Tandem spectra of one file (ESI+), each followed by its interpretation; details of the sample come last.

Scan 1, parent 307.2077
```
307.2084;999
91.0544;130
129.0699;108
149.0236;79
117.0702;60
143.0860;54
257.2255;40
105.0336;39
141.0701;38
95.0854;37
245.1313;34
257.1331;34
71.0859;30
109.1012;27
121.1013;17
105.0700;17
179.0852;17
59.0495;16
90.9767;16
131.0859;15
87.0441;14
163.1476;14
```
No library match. No confident formula. Low-mass fragments fit 163.1476 C12H19+, 143.0860 C11H11+, 141.0701 C11H9+, 131.0859 C10H11+, 121.1013 C9H13+, 117.0702 C9H9+, 109.1012 C8H13+, 105.0700 C8H9+, 95.0854 C7H11+, 91.0544 C7H7+, 87.0441 C4H7O2+, 71.0859 C5H11+, 59.0495 C3H7O+. Observed at 5.3 min.

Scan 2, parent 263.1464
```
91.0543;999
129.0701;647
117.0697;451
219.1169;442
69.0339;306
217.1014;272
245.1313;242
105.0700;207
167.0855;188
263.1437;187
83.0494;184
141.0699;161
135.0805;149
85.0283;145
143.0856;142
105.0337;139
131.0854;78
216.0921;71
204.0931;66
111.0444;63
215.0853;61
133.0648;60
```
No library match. Formula candidates: C16H23OS+ (67% of fragment height). Low-mass fragments fit 143.0856 C11H11+, 135.0805 C9H11O+, 131.0854 C10H11+, 129.0701 C10H9+, 117.0697 C9H9+, 105.0700 C8H9+, 91.0543 C7H7+, 83.0494 C5H7O+, 69.0339 C4H5O+. Observed at 5.4 min.

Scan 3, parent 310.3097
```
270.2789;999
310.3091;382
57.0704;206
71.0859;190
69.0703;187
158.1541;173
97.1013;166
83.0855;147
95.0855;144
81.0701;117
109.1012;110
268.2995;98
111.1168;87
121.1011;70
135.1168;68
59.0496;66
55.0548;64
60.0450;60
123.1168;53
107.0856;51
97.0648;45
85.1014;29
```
Ion formula probably C20H40NO+. Possibly formed in the source. Observed at 5.7 min.
Assigned peaks: 310.3091 C20H40NO+ precursor; 270.2789 C17H36NO+; 268.2995 C18H38N+; 158.1541 C9H20NO+; 135.1168 C10H15+; 123.1168 C9H15+; 121.1011 C9H13+; 111.1168 C8H15+; 109.1012 C8H13+; 107.0856 C8H11+; 97.1013 C7H13+; 97.0648 C6H9O+; 95.0855 C7H11+; 83.0855 C6H11+; 81.0701 C6H9+; 71.0859 C5H11+; 69.0703 C5H9+; 60.0450 C2H6NO+; 59.0496 C3H7O+; 57.0704 C4H9+; 55.0548 C4H7+

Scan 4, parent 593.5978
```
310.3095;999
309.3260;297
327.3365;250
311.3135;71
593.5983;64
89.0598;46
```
[M+H]+ of C38H76N2O2; probably CCCCCCCCCCCCCCCCCC(=O)NCCNC(=O)CCCCCCCCCCCCCCCCC or a near isomer. Likely class: Fatty Acyls. Observed at 5.8 min.
Assigned peaks: 593.5983 C38H77N2O2+ precursor; 327.3365 C20H43N2O+; 310.3095 C20H40NO+; 309.3260 C20H41N2+
Chance of each structure for C38H76N2O2 [M+H]+: 0.75 CCCCCCCCCCCCCCCCCC(=O)NCCNC(=O)CCCCCCCCCCCCCCCCC; 0.25 other

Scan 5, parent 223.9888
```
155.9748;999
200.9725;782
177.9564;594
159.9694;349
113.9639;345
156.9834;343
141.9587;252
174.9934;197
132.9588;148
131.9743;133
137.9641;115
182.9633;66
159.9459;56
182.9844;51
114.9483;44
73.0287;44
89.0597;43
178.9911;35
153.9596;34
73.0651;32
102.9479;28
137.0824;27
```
Reads as inorganic or metal-containing ion. Observed at 6.0 min.

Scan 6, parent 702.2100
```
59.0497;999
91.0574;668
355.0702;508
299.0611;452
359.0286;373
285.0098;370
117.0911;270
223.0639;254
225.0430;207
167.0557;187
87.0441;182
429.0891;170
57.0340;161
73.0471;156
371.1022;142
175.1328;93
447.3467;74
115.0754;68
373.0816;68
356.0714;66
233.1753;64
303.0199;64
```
Reads as siloxane background ion. Observed at 6.1 min.

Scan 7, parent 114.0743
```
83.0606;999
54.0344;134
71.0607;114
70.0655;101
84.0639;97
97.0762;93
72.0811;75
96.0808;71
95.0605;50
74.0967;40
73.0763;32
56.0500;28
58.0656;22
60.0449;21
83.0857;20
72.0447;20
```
Composition C5H9N2O+; not identified further. The selected precursor is its M+1 isotope peak. Observed at 6.3 min.

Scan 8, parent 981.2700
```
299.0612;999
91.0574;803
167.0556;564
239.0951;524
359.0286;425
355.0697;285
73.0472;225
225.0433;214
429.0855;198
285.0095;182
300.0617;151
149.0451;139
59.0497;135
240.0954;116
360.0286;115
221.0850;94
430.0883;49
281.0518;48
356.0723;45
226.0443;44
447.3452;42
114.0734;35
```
Reads as siloxane background ion. Observed at 6.5 min.

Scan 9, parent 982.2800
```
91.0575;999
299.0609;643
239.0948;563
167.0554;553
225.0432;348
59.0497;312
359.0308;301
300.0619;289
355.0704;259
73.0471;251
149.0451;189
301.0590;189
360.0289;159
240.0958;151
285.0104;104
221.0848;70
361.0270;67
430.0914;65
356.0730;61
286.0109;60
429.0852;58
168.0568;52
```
Reads as siloxane background ion. Observed at 6.7 min.

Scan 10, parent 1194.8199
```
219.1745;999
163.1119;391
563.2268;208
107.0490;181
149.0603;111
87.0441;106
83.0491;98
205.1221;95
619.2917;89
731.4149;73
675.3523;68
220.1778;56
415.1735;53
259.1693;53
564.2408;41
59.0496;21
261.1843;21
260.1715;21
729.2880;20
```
[M+NH4]+ of C73H108O12, probably Antioxidant 1010, CC(C)(C)c1cc(CCC(=O)OCC(COC(=O)CCc2cc(C(C)(C)C)c(O)c(C(C)(C)C)c2)(COC(=O)CCc2cc(C(C)(C)C)c(O)c(C(C)(C)C)c2)COC(=O)CCc2cc(C(C)(C)C)c(O)c(C(C)(C)C)c2)cc(C(C)(C)C)c1O. Observed at 6.9 min.
Assigned peaks: 731.4149 C44H59O9+; 675.3523 C40H51O9+; 259.1693 C17H23O2+; 219.1745 C15H23O+ (*Cc1cc(C(C)(C)C)c(O)c(C(C)(C)C)c1); 205.1221 C13H17O2+; 163.1119 C11H15O+; 149.0603 C9H9O2+; 107.0490 C7H7O+ hydroxybenzyl; 87.0441 C4H7O2+; 83.0491 C5H7O+
Chance of each structure for C73H108O12 [M+NH4]+: 0.83 Antioxidant 1010, CC(C)(C)c1cc(CCC(=O)OCC(COC(=O)CCc2cc(C(C)(C)C)c(O)c(C(C)(C)C)c2)(COC(=O)CCc2cc(C(C)(C)C)c(O)c(C(C)(C)C)c2)COC(=O)CCc2cc(C(C)(C)C)c(O)c(C(C)(C)C)c2)cc(C(C)(C)C)c1O; 0.17 other

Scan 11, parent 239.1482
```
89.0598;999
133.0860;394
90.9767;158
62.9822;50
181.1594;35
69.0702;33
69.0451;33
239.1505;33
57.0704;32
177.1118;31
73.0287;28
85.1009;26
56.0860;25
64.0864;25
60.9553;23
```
[M+H]+ of C10H22O6, probably pentaethylene glycol, OCCOCCOCCOCCOCCO. Likely class: Organooxygen compounds. Observed at 7.2 min.
Assigned peaks: 239.1505 C10H23O6+ precursor; 133.0860 C6H13O3+ (*CCOCCOCCO); 89.0598 C4H9O2+ (*CCOCCO)
Chance of each structure for C10H22O6 [M+H]+: 0.88 pentaethylene glycol, OCCOCCOCCOCCOCCO; 0.12 other

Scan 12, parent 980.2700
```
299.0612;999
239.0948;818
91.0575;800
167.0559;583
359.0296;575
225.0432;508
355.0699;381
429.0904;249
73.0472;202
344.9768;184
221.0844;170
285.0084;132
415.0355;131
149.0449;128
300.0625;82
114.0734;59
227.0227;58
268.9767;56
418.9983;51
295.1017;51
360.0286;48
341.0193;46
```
Reads as siloxane background ion. Observed at 7.3 min.

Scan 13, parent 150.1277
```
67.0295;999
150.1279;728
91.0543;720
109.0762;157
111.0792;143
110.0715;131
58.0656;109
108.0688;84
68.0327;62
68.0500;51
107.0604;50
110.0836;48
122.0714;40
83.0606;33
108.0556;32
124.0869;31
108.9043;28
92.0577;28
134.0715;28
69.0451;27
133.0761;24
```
Composition C10H16N+; not identified further. Observed at 7.3 min.

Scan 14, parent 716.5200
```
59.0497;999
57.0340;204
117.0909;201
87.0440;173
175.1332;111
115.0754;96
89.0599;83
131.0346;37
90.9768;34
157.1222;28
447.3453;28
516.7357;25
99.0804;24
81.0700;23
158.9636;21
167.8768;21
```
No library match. Formula candidates: C41H70N3O7+ (82% of fragment height); C39H75NO8P+ (82% of fragment height). Low-mass fragments fit 115.0754 C6H11O2+, 89.0599 C4H9O2+, 87.0440 C4H7O2+, 59.0497 C3H7O+, 57.0340 C3H5O+. Observed at 7.4 min.

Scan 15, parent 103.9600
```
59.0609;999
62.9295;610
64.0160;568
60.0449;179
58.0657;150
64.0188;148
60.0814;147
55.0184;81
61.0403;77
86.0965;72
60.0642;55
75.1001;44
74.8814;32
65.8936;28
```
Reads as inorganic or metal-containing ion. This scan alone may not settle the call. Observed at 7.5 min.

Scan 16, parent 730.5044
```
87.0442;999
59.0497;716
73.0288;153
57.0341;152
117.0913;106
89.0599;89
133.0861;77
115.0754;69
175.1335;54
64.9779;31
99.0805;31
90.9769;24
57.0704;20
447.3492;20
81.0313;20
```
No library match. Formula candidates: C46H68NO6+ (87% of fragment height); C39H73NO9P+ (87% of fragment height). Low-mass fragments fit 133.0861 C6H13O3+, 117.0913 C6H13O2+, 115.0754 C6H11O2+, 89.0599 C4H9O2+, 87.0442 C4H7O2+, 73.0288 C3H5O2+, 59.0497 C3H7O+, 57.0341 C3H5O+. Observed at 7.6 min.

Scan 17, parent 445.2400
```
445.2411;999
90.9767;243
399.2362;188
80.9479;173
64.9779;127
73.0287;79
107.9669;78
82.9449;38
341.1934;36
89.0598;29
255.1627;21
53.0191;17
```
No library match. No confident formula. Precursor loses CH2O2 to 399.2362. Low-mass fragments fit 89.0598 C4H9O2+, 73.0287 C3H5O2+. Observed at 7.7 min.

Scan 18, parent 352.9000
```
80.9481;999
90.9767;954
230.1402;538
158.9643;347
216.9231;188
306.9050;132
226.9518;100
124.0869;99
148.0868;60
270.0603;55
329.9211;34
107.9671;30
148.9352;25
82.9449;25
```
Reads as inorganic or metal-containing ion. This scan alone may not settle the call. Observed at 7.7 min.

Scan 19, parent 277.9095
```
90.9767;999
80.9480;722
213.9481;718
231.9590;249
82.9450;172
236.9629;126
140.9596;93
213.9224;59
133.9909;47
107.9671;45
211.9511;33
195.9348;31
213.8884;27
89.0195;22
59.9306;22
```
Reads as inorganic or metal-containing ion. Observed at 7.7 min.

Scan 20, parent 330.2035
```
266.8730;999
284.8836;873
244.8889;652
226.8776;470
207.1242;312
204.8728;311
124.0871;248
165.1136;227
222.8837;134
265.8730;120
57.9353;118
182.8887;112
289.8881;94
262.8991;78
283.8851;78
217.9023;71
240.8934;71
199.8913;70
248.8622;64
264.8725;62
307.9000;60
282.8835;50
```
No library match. No confident formula. Low-mass fragments fit 165.1136 C8H13N4+, 124.0871 C6H10N3+. Observed at 7.7 min.

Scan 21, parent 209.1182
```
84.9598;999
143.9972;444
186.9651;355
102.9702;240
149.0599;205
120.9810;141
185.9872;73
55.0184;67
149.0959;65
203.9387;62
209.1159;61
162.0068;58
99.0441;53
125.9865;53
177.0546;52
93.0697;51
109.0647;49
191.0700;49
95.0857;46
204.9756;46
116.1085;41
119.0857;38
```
Ion formula probably C12H17O3+. This scan alone may not settle the call. Much of the strong signal is not assigned to this ion. Observed at 8.5 min.

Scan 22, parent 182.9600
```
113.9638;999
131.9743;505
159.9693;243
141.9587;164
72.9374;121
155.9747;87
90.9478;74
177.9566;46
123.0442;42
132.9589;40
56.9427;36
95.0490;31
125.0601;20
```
Reads as inorganic or metal-containing ion. Observed at 8.9 min.

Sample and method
Mass spectrometer: Q Exactive
Run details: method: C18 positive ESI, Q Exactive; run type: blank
Project: Amerindians UrbanizationGradient
Accession: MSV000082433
